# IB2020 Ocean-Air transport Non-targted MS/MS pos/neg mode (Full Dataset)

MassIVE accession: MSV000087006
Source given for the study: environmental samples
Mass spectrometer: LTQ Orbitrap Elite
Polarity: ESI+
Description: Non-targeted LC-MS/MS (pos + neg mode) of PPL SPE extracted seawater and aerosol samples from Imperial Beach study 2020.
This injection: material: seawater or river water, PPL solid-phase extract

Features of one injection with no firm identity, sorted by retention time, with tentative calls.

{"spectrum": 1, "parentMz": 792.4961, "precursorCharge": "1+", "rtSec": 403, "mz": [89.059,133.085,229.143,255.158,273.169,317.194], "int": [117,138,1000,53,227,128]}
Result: Likely formula C36H70O17 ([M+NH4]+, ion C36H74NO17+).
Assigned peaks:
317.194 C16H29O6+
273.169 C14H25O5+
255.158 C14H23O4+
229.143 C12H21O4+
89.059 C4H9O2+

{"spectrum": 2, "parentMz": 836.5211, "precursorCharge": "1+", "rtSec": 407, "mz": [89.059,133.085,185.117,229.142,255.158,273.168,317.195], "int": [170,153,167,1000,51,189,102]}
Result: Likely formula C38H74O18 ([M+NH4]+, ion C38H78NO18+).
Assigned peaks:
317.195 C16H29O6+
273.168 C14H25O5+
255.158 C14H23O4+
229.142 C12H21O4+
185.117 C10H17O3+
89.059 C4H9O2+
Candidates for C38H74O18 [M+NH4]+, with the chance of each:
O=C(O)CCCCCCCCC(=O)OCCOCCOCCOCCOCCOCCOCCOCCOCCOCCOCCOCCOCCOCCO (in silico) (9%)
O=C(CCCCCCCCC(=O)OCCOCCOCCOCCOCCOCCOCCO)OCCOCCOCCOCCOCCOCCOCCO (in silico) (4%)
not listed (87%)

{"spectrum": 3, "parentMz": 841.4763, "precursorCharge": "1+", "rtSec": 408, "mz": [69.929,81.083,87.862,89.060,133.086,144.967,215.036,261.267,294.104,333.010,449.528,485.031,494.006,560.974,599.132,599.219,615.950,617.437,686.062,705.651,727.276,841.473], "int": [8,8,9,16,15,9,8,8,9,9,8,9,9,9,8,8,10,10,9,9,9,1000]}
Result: Best ion formula, uncertain: C38H74NaO18+. Another ion of the same compound would help confirm this.

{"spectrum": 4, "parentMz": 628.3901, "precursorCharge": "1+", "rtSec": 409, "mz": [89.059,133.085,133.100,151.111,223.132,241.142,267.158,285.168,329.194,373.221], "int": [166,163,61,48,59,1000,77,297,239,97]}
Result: Best ion formula, uncertain: C29H58NO13+. Another ion of the same compound would help confirm this.
Assigned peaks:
329.194 C17H29O6+
285.168 C15H25O5+
267.158 C15H23O4+
241.142 C13H21O4+
223.132 C13H19O3+
151.111 C10H15O+
89.059 C4H9O2+

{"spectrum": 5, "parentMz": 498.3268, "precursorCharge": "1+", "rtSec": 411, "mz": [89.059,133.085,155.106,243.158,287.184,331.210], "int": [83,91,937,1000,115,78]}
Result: Likely formula C23H44O10 ([M+NH4]+, ion C23H48NO10+).
Assigned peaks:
243.158 C13H23O4+
155.106 C9H15O2+
89.059 C4H9O2+
Candidates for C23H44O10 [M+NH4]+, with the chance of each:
O=C(O)CCCCCCCCCC(=O)OCCOCCOCCOCCOCCOCCO (in silico) (16%)
not listed (84%)

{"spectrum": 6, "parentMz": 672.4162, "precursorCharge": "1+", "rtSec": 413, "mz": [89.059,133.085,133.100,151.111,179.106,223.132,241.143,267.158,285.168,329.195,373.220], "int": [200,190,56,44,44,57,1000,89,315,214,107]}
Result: Best ion formula, uncertain: C31H62NO14+.
Assigned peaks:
329.195 C17H29O6+
285.168 C15H25O5+
267.158 C15H23O4+
241.143 C13H21O4+
223.132 C13H19O3+
179.106 C11H15O2+
151.111 C10H15O+
89.059 C4H9O2+

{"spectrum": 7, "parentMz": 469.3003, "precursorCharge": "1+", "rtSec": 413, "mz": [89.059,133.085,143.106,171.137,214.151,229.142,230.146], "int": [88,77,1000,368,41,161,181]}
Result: Best ion formula, uncertain: C22H45O10+.
Assigned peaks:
229.142 C12H21O4+
171.137 C10H19O2+
143.106 C8H15O2+
89.059 C4H9O2+
Candidates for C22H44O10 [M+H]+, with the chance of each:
CCC(C)(C)C(=O)OCCOCCOCCOCCOCCOCCOCCOCCO (16%)
CCCCCC(=O)OCCOCCOCCOCCOCCOCCOCCOCCO (4%)
CCCCOCC1(OCCOCCO)COCCOCCOCCOCCOCCOC1 (3%)
not listed (77%)

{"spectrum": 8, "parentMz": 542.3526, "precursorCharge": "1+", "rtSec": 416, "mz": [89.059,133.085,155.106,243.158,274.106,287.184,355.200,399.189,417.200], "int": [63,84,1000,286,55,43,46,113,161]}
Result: Likely formula C25H48O11 ([M+NH4]+, ion C25H52NO11+). A better scan would help confirm this.
Assigned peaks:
287.184 C15H27O5+
274.106 C15H16NO4+
243.158 C13H23O4+
155.106 C9H15O2+
89.059 C4H9O2+
Candidates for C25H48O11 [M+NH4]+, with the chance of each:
O=C(O)CCCCCCCCCC(=O)OCCOCCOCCOCCOCCOCCOCCO (in silico) (15%)
not listed (85%)
